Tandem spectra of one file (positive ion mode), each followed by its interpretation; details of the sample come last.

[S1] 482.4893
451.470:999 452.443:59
The ion is C31H64NO2+. A better scan would help confirm this. Much of the strong signal is not assigned to this ion. RT 69.3 min.

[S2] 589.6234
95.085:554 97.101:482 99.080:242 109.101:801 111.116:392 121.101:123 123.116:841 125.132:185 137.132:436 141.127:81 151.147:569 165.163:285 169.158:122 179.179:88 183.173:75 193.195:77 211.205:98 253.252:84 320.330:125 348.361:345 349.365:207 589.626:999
Ion formula probably C41H81O+. RT 69.9 min.
Peaks:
  95.085 = C7H11+
  97.101 = C7H13+
  99.080 = C6H11O+
  109.101 = C8H13+
  111.116 = C8H15+
  121.101 = C9H13+
  123.116 = C9H15+
  125.132 = C9H17+
  137.132 = C10H17+
  141.127 = C9H17O+
  151.147 = C11H19+
  165.163 = C12H21+
  169.158 = C11H21O+
  179.179 = C13H23+
  183.173 = C12H23O+
  193.195 = C14H25+
  211.205 = C14H27O+
  253.252 = C17H33O+
  589.626 = C41H81O+ (precursor)

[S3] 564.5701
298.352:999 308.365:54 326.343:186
Ion formula probably C37H74NO2+. A better scan would help confirm this. Much of the strong signal is not assigned to this ion. RT 69.4 min.

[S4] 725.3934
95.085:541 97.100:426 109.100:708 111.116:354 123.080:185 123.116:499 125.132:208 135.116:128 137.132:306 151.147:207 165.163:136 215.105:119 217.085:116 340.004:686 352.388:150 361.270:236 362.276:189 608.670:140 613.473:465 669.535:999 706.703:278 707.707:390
Fragments with one fitting formula: 165.163 C12H21+, 151.147 C11H19+, 137.132 C10H17+, 135.116 C10H15+, 125.132 C9H17+, 123.116 C9H15+, 123.080 C8H11O+, 111.116 C8H15+, 109.100 C8H13+, 97.100 C7H13+, 95.085 C7H11+. RT 69.1 min.

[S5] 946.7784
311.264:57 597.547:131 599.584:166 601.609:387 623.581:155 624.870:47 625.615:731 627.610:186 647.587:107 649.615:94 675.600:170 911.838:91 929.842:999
Ion formula probably C61H104NO6+. RT 70.3 min.

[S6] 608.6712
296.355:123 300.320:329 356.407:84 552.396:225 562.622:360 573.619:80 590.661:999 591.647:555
Likely inorganic or metal-containing ion. RT 68.6 min.

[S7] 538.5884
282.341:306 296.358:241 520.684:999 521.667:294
Likely inorganic or metal-containing ion. A better scan would help confirm this. RT 69.0 min.

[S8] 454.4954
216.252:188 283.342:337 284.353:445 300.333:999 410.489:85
The ion is C30H64NO+. A better scan would help confirm this. Much of the strong signal is not assigned to this ion. RT 69.7 min.

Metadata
Organism: Homo sapiens
Instrument: LTQ Orbitrap Velos
Run details: treatment: icMERS-CoV infection; method: lipidomics, positive mode, HSS T3 column, LTQ Orbitrap Velos; time: 36 h; material: primary human microvascular endothelial cells; extract: MPLEx chloroform phase (lipids)
Study: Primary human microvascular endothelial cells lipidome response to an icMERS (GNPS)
